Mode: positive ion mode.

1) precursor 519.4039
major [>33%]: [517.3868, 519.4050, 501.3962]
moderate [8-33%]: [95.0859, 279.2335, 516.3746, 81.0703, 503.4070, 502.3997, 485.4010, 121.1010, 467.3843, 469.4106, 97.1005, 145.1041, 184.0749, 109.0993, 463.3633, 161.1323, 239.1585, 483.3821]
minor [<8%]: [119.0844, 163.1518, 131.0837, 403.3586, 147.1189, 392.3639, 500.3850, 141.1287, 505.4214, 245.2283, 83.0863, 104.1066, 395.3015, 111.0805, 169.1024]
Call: Ion formula probably C32H55O5+. This scan alone may not settle the call. tR 10.7 min.

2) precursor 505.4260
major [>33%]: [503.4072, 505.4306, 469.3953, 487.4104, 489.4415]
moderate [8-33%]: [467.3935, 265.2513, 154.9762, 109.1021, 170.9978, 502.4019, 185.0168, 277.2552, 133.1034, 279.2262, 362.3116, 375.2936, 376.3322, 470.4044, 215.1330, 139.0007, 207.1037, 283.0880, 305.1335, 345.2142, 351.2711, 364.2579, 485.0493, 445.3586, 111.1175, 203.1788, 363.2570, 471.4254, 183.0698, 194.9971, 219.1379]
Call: By mass alone: 111.1175 C8H15+. tR 11.2 min.

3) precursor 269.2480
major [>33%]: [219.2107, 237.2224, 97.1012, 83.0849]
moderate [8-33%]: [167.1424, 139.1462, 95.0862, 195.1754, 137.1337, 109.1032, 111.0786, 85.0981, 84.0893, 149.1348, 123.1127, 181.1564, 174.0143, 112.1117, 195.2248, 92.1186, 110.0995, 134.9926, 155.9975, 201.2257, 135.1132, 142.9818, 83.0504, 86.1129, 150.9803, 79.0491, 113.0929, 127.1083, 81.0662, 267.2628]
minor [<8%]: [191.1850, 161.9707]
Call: Ion C17H33O2+, likely [M+H]+ of C17H32O2; structure open. tR 11.3 min.
Peak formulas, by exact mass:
- m/z 237.2224 C16H29O+ (loss of CH4O)
- m/z 219.2107 C16H27+ (loss of CH6O2)
- m/z 195.1754 C13H23O+ (loss of C4H10O)
- m/z 167.1424 C11H19O+
- m/z 97.1012 C7H13+
- m/z 95.0862 C7H11+
- m/z 83.0849 C6H11+

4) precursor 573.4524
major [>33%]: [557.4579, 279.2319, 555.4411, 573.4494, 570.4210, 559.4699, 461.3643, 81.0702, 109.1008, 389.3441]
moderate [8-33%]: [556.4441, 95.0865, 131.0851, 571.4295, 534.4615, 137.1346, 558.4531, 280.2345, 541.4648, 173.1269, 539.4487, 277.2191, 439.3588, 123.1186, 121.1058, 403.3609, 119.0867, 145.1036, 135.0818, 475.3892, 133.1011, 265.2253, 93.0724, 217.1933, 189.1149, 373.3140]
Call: Ion formula probably C36H61O5+. tR 11.3 min.

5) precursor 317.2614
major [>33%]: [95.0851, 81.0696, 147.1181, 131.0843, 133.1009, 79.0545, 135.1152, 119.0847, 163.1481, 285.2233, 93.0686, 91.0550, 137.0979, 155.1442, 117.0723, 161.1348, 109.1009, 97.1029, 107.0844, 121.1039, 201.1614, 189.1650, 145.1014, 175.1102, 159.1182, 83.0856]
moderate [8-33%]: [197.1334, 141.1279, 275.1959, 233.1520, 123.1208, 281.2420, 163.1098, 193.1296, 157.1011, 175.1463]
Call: By mass alone: 141.1279 C9H17O+, 109.1009 C8H13+, 95.0851 C7H11+, 83.0856 C6H11+, 81.0696 C6H9+, 79.0545 C6H7+. tR 10.7 min.

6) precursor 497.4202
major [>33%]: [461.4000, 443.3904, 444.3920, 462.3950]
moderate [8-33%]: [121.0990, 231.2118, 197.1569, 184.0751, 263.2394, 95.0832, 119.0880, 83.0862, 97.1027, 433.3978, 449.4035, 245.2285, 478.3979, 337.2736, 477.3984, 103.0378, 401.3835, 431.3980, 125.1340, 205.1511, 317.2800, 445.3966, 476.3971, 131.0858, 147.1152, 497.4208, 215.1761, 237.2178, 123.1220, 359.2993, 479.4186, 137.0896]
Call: Ion formula probably C30H57O5+. tR 11.3 min.

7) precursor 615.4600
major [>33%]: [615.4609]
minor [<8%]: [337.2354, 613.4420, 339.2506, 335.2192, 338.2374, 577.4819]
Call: Ion C36H64NaO6+, likely [M+Na]+ of C36H64O6; structure open. tR 11.4 min.
Peak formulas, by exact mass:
- m/z 615.4609 C36H64NaO6+ precursor
- m/z 339.2506 C18H36NaO4+
- m/z 337.2354 C18H34NaO4+
- m/z 335.2192 C18H32NaO4+

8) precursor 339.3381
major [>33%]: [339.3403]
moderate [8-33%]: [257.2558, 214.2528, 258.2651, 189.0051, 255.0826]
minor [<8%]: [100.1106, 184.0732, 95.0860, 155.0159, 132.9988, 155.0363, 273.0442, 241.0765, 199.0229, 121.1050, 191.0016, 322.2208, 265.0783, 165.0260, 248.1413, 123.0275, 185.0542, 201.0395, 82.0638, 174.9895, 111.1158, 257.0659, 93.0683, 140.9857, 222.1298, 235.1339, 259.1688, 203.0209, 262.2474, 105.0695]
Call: By mass alone: 105.0695 C8H9+, 95.0860 C7H11+. tR 10.8 min.

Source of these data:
Organism: Homo sapiens
Instrument: maXis 4G
Preparation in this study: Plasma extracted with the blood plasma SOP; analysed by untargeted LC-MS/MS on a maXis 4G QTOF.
Clinical group: healthy
Material: blood plasma
Dataset: Nobel twin study blood plasma
